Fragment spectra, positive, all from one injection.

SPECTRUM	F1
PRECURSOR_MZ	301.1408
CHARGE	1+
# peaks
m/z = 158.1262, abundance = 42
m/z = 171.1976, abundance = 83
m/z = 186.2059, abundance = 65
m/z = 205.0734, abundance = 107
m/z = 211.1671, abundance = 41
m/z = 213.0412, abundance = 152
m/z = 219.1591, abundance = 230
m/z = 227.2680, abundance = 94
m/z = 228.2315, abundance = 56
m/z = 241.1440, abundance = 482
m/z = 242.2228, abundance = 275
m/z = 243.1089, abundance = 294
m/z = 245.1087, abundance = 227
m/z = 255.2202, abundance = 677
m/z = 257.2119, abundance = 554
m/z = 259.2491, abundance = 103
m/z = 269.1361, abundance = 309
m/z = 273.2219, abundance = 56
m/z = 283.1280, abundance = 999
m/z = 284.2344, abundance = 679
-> Ion formula C16H22NaO4+; adduct and structure open. This ion alone may not settle the call. Some main peaks are unassigned, so the spectrum may be mixed. Observed at 165 s.

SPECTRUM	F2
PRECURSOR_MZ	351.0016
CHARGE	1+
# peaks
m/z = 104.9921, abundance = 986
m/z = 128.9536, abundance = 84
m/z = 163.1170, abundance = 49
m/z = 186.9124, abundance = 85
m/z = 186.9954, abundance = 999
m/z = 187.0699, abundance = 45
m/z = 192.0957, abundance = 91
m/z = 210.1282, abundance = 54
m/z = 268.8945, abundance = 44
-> Reads as salt cluster ion (C8H12O8Na5+). Estimated probability 0.97. Observed at 165 s.

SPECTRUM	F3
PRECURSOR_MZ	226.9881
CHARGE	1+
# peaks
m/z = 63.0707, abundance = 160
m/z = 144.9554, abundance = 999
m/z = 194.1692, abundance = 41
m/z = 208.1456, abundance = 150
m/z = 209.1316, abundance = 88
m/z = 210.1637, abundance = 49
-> Reads as salt cluster ion (C4H7O5Na4+). A better scan would help confirm this. Estimated probability 0.95. Observed at 163 s.

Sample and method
Source: Homo sapiens
MS platform: LTQ Velos ETD
Run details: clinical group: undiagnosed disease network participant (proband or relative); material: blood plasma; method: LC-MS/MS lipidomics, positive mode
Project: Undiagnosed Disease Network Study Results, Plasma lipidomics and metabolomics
